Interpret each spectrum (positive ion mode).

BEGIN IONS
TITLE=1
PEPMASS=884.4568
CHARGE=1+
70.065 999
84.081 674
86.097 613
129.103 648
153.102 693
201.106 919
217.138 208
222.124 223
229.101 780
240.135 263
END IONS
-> Low-mass fragments fit 153.102 C8H13N2O+, 129.103 C6H13N2O+, 86.097 C5H12N+, 84.081 C5H10N+, 70.065 C4H8N+. Possible markers: 86.097 (leucine or isoleucine immonium), 84.081 (lysine or pipecolate immonium), 70.065 (proline immonium). Retention time: 336 s.

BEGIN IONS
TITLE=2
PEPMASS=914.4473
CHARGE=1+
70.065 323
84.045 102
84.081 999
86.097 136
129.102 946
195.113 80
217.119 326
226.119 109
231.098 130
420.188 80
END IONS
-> Low-mass fragments fit 129.102 C6H13N2O+, 86.097 C5H12N+, 84.081 C5H10N+, 84.045 C4H6NO+, 70.065 C4H8N+. Possible markers: 84.081 (lysine or pipecolate immonium), 70.065 (proline immonium). Retention time: 273 s.

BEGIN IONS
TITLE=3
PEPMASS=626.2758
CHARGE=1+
70.066 999 C4H8N+
86.060 89 C4H8NO+
165.102 176 C9H13N2O+
171.076 116 C7H11N2O3+
266.114 63 C12H16N3O4+
286.139 115
333.156 102
379.163 73
408.187 75
436.183 158
END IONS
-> Tentative composition C26H40N7O11+. (p = 0.57). Retention time: 166 s.

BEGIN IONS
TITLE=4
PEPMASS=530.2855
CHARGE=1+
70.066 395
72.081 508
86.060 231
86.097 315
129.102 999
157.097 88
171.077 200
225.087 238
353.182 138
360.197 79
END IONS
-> Low-mass fragments fit 171.077 C7H11N2O3+, 157.097 C7H13N2O2+, 129.102 C6H13N2O+, 86.097 C5H12N+, 86.060 C4H8NO+, 72.081 C4H10N+, 70.066 C4H8N+. Possible markers: 86.097 (leucine or isoleucine immonium), 70.066 (proline immonium). Retention time: 252 s.

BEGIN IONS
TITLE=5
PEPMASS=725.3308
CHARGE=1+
70.066 977 C4H8N+
72.081 109 C4H10N+
86.097 64 C5H12N+
136.076 93 C8H10NO+
155.081 38
201.123 55 C9H17N2O3+
229.118 41 C10H17N2O4+
229.155 999 C11H21N2O3+
235.144 56 C13H19N2O2+
263.139 906 C14H19N2O3+
END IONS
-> Tentative composition C39H45N6O8+. (p = 0.65). Retention time: 301 s.

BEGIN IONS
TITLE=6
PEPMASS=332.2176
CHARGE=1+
72.081 218 C4H10N+
74.060 94 C3H8NO+
86.097 200 C5H12N+
90.055 197 C3H8NO2+
101.071 137 C4H9N2O+
129.102 126 C6H13N2O+
167.082 473 C8H11N2O2+
173.129 999 C8H17N2O2+
187.144 210 C9H19N2O2+
201.124 295 C9H17N2O3+
END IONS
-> Ion C15H30N3O5+, likely [M+H]+ of C15H29N3O5; structure open. (p = 0.98). Retention time: 178 s.
Possible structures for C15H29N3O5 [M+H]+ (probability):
  0.20 Thr-Val-Leu, CC(C)CC(NC(=O)C(NC(=O)C(N)C(C)O)C(C)C)C(=O)O
  0.14 Thr-Val-Ile, CCC(C)C(NC(=O)C(NC(=O)C(N)C(C)O)C(C)C)C(=O)O
  0.66 none of these

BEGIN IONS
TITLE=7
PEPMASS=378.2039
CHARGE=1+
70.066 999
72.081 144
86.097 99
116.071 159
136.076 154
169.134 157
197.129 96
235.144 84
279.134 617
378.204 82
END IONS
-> Low-mass fragments fit 169.134 C9H17N2O+, 136.076 C8H10NO+, 116.071 C5H10NO2+, 86.097 C5H12N+, 72.081 C4H10N+, 70.066 C4H8N+. Possible markers: 136.076 (tyrosine immonium), 70.066 (proline immonium). Retention time: 193 s.

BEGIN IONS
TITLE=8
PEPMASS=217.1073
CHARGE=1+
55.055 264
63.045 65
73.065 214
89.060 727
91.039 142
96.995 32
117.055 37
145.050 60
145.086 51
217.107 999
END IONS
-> Candidate ion formulas, none certain: C10H17O5+ (score 0.89, explains 85%). Top candidate: [M+H]+ of C10H16O5. Assuming C10H17O5+: fragment formulas: 145.086 C7H13O3+, 145.050 C6H9O4+, 117.055 C5H9O3+, 91.039 C3H7O3+, 89.060 C4H9O2+, 73.065 C4H9O+, 63.045 C2H7O2+, 55.055 C4H7+. Neutral losses: C6H10O5 to 55.055. Retention time: 417 s.

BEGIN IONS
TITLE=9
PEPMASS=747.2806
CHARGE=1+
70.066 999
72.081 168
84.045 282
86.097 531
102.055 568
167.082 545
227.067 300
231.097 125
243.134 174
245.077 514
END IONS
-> Low-mass fragments fit 167.082 C8H11N2O2+, 102.055 C4H8NO2+, 86.097 C5H12N+, 84.045 C4H6NO+, 72.081 C4H10N+, 70.066 C4H8N+. Possible markers: 86.097 (leucine or isoleucine immonium), 84.045 (glutamate or glutamine fragment), 70.066 (proline immonium). Retention time: 385 s.

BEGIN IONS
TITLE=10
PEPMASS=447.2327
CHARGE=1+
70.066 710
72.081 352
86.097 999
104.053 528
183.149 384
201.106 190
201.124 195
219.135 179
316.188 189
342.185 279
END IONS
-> Low-mass fragments fit 86.097 C5H12N+, 72.081 C4H10N+, 70.066 C4H8N+. Possible markers: 86.097 (leucine or isoleucine immonium), 70.066 (proline immonium). Retention time: 193 s.

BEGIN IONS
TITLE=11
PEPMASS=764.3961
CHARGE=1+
70.066 999 C4H8N+
86.060 190 C4H8NO+
109.145 77
127.087 824 C6H11N2O+
155.082 422 C7H11N2O2+
169.134 226 C9H17N2O+
171.077 162 C7H11N2O3+
210.136 82 C9H16N5O+
244.130 118 C10H18N3O4+
268.131 90 C13H14N7+
END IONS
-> Tentative composition C34H54N9O11+. (p = 0.58). Retention time: 218 s.

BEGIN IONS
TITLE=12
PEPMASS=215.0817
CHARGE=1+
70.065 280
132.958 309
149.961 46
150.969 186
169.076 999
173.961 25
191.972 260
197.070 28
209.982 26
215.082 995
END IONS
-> Ion C12H11N2O2+, likely [M+H]+ of C12H10N2O2; structure open. Retention time: 256 s.

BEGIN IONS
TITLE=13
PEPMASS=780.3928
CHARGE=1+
70.065 973 C4H8N+
86.060 128 C4H8NO+
91.890 72
127.087 999 C6H11N2O+
155.082 258 C7H11N2O2+
169.135 159 C9H17N2O+
171.077 128 C7H11N2O3+
203.102 103 C8H15N2O4+
268.130 96
482.178 72 C21H28N3O10+
END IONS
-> Tentative composition C34H54N9O12+. (p = 0.89). Retention time: 163 s.

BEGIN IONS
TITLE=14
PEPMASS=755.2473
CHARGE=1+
70.066 999 C4H8N+
91.889 106
139.086 220
167.082 304 C8H11N2O2+
199.108 185
227.103 195
229.119 117 C10H17N2O4+
296.124 375 C13H18N3O5+
344.183 200
365.145 107
END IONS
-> Tentative composition C27H44N6O17P+. (p = 0.53). Retention time: 206 s.

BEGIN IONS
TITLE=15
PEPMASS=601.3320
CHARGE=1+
70.066 999 C4H8N+
72.081 88 C4H10N+
84.045 51 C4H6NO+
86.097 229 C5H12N+
120.081 125 C8H10N+
127.087 223 C6H11N2O+
155.081 199 C7H11N2O2+
183.149 461 C10H19N2O+
211.144 219 C11H19N2O2+
300.192 284 C14H26N3O4+
END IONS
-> Tentative composition C30H45N6O7+. A better scan would help confirm this. (p = 0.76). Retention time: 357 s.

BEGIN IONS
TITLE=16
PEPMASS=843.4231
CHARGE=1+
70.065 999 C4H8N+
72.081 63 C4H10N+
86.096 174 C5H12N+
91.886 99
120.081 92 C8H10N+
129.102 310 C6H13N2O+
195.074 76
217.134 112 C13H17N2O+
226.154 163
407.230 104
END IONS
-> Ion C38H60N8NaO12+, likely [M+Na]+ of C38H60N8O12; structure open. Another ion of the same compound would help confirm this. (p = 0.88). Retention time: 413 s.

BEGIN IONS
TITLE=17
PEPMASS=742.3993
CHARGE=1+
70.066 999 C4H8N+
72.081 243 C4H10N+
86.097 281 C5H12N+
127.087 81 C6H11N2O+
155.082 365 C7H11N2O2+
169.134 261 C9H17N2O+
197.128 150 C10H17N2O2+
284.125 455
383.192 84
397.208 95
END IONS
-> [M+H]+ of C33H55N7O12; a weak lead is CCC(C)C(NC(=O)C(CCC(=O)O)NC(=O)CNC(=O)C1CCCN1C(=O)C(N)C(C)C)C(=O)NC(C(=O)NC(CCC(=O)O)C(=O)O)C(C)C or something close to it. (p = 0.51). Retention time: 288 s.
Possible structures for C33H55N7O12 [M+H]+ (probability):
  0.43 CCC(C)C(NC(=O)C(CCC(=O)O)NC(=O)CNC(=O)C1CCCN1C(=O)C(N)C(C)C)C(=O)NC(C(=O)NC(CCC(=O)O)C(=O)O)C(C)C
  0.03 CC(C)CC(NC(=O)C(CCC(=O)O)NC(=O)CNC(=O)C1CCCN1C(=O)C(N)C(C)C)C(=O)NC(C(=O)NC(CCC(=O)O)C(=O)O)C(C)C (in silico)
  0.54 none of these

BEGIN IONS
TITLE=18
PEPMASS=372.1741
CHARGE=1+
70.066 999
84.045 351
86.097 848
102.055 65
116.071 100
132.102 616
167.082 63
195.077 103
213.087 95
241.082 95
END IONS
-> Candidate ion formulas, none certain: C20H26N3O2S+ (score 0.77, explains 82%). Top candidate: [M+H]+ of C20H25N3O2S. Assuming C20H26N3O2S+: main product ions: 167.082 C8H11N2O2+, 132.102 C6H14NO2+, 116.071 C5H10NO2+, 102.055 C4H8NO2+, 86.097 C5H12N+, 84.045 C4H6NO+, 70.066 C4H8N+. Retention time: 315 s.

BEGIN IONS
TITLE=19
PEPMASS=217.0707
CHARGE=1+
81.070 21
89.060 999 C4H9O2+
93.070 24
107.086 28
121.101 28
135.117 65
144.081 21
145.050 195 C6H9O4+ (loss of C3H4O2)
153.127 42
181.122 37
END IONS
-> Tentative composition C9H13O6+. (p = 0.88). Retention time: 404 s.
Possible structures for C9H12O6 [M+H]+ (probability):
  0.46 3,6,9-trimethyl-1,4,7-trioxonane-2,5,8-trione, CC1OC(=O)C(C)OC(=O)C(C)OC1=O
  0.54 none of these

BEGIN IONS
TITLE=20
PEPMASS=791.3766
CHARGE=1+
72.081 370 C4H10N+
74.060 142 C3H8NO+
86.097 187 C5H12N+
101.071 120 C4H9N2O+
133.061 106 C4H9N2O3+
187.108 172 C8H15N2O3+
187.144 999 C9H19N2O2+
215.139 267 C10H19N2O3+
217.082 190 C8H13N2O5+
227.067 109 C9H11N2O5+
END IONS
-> Ion C32H55N8O15+, likely [M+H]+ of C32H54N8O15; structure open. (p = 0.90). Retention time: 223 s.

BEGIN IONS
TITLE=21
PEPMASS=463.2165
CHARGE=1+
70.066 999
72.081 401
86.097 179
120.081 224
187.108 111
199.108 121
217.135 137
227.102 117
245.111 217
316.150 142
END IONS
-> Low-mass fragments fit 120.081 C8H10N+, 86.097 C5H12N+, 72.081 C4H10N+, 70.066 C4H8N+. Possible markers: 120.081 (phenylalanine immonium), 86.097 (leucine or isoleucine immonium), 70.066 (proline immonium). Retention time: 252 s.

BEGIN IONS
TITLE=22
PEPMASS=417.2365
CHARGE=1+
70.066 999 C4H8N+
72.081 384 C4H10N+
86.097 817 C5H12N+
125.071 104 C6H9N2O+
129.102 77 C6H13N2O+
201.124 73 C9H17N2O3+
215.140 166 C10H19N2O3+
229.119 81 C10H17N2O4+
256.144 68 C15H18N3O+
284.139 62 C16H18N3O2+
END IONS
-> Ion C18H33N4O7+, likely [M+H]+ of C18H32N4O7; structure open. (p = 0.88). Retention time: 176 s.

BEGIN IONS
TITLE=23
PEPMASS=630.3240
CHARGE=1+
70.066 922 C4H8N+
84.081 109 C5H10N+
86.097 311 C5H12N+
127.087 188 C6H11N2O+
129.102 165 C6H13N2O+
130.050 135 C5H8NO3+
147.077 469 C5H11N2O3+
155.082 156 C7H11N2O2+
215.139 223 C10H19N2O3+
244.130 999 C10H18N3O4+
END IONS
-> Ion C30H44N7O8+, likely [M+H]+ of C30H43N7O8; structure open. A better scan would help confirm this. (p = 0.87). Retention time: 270 s.
Possible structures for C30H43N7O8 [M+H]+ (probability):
  0.18 NCCCCC(NC(=O)C1CCC(=O)N1)C(=O)NC(Cc1ccccc1)C(=O)N1CCCC1C(=O)NC(CCC(N)=O)C(=O)O (in silico)
  0.82 none of these

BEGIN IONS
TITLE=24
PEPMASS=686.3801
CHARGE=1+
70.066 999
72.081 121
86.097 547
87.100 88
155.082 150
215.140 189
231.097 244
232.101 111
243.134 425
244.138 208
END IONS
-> Tentative composition C31H53N6O11+. What was isolated is the M+1 isotope of that ion. (p = 0.63). Retention time: 328 s.

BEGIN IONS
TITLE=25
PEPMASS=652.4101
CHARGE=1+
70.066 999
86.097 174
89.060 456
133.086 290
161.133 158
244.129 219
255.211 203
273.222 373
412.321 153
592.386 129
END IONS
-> Low-mass fragments fit 161.133 C12H17+, 133.086 C6H13O3+, 89.060 C4H9O2+, 86.097 C5H12N+, 70.066 C4H8N+. Possible markers: 133.086 (polyethylene glycol unit), 89.060 (polyethylene glycol unit), 86.097 (leucine or isoleucine immonium). Retention time: 372 s.

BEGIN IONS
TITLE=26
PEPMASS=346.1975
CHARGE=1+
70.066 129 C4H8N+
72.081 705 C4H10N+
86.097 999 C5H12N+
132.102 145 C6H14NO2+
187.108 416 C8H15N2O3+
201.124 675 C9H17N2O3+
215.103 258 C9H15N2O4+
229.119 264 C10H17N2O4+
233.113 152 C9H17N2O5+
247.129 132 C10H19N2O5+ (loss of C5H9NO)
END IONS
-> [M+H]+ of C15H27N3O6; a weak lead is Asp-Leu-Val, CC(C)CC(NC(=O)C(N)CC(=O)O)C(=O)NC(C(=O)O)C(C)C or something close to it. (p = 0.52). Retention time: 224 s.
Possible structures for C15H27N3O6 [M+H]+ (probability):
  0.08 Asp-Leu-Val, CC(C)CC(NC(=O)C(N)CC(=O)O)C(=O)NC(C(=O)O)C(C)C
  0.07 Asp-Ile-Val, CCC(C)C(NC(=O)C(N)CC(=O)O)C(=O)NC(C(=O)O)C(C)C
  0.85 none of these

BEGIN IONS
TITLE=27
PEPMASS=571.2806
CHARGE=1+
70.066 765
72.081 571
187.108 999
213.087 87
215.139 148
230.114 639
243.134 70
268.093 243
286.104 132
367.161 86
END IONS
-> Candidate ion formulas, none certain: C22H43N4O13+ (score 0.12, explains 100%). Low-mass fragments fit 72.081 C4H10N+, 70.066 C4H8N+. Possible markers: 70.066 (proline immonium). Retention time: 225 s.

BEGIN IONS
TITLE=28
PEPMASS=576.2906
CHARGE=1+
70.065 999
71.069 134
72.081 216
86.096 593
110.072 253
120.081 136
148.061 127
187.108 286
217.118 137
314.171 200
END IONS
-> Low-mass fragments fit 148.061 C5H10NO4+, 120.081 C8H10N+, 110.072 C5H8N3+, 86.096 C5H12N+, 72.081 C4H10N+, 70.065 C4H8N+. Possible markers: 110.072 (histidine immonium), 86.096 (leucine or isoleucine immonium), 70.065 (proline immonium). Retention time: 152 s.

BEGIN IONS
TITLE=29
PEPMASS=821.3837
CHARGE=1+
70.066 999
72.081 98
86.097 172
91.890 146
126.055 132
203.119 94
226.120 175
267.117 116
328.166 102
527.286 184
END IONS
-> Low-mass fragments fit 126.055 C6H8NO2+, 86.097 C5H12N+, 72.081 C4H10N+, 70.066 C4H8N+. Possible markers: 86.097 (leucine or isoleucine immonium), 70.066 (proline immonium). Retention time: 337 s.

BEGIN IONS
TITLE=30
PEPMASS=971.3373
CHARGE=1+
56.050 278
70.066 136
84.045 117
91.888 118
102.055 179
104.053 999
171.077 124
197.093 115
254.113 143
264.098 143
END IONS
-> Low-mass fragments fit 171.077 C7H11N2O3+, 102.055 C4H8NO2+, 84.045 C4H6NO+, 70.066 C4H8N+, 56.050 C3H6N+. Retention time: 421 s.

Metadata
Sample origin: Bacteroides thetaiotaomicron
Acquired on: Q Exactive
Study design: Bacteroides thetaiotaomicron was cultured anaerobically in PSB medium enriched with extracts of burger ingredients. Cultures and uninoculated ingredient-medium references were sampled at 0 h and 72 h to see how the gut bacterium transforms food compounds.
This injection: time: 72 h; treatment: Pickles extract; medium: PSB; strain: VPI-5482; extract: C18 SPE, methanol-water (1:1); method: C18 reverse phase, positive mode, Q Exactive
Dataset: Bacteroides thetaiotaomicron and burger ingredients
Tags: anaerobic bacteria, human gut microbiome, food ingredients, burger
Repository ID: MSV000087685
